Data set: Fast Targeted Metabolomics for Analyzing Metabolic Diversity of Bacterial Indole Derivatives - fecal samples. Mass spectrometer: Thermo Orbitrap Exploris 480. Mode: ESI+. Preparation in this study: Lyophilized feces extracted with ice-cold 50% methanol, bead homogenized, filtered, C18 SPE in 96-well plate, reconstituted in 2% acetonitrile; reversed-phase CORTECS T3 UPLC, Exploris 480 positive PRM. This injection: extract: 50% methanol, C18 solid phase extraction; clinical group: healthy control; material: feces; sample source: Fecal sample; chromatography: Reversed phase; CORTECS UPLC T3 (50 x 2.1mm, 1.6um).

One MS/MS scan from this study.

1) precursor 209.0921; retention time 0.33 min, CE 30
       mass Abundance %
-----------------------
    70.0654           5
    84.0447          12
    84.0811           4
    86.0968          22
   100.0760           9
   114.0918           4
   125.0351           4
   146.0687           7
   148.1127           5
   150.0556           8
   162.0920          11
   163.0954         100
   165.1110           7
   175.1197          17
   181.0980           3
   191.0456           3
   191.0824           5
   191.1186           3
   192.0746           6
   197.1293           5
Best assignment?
Tentative composition C10H13N2O3+. A better scan would help confirm this.
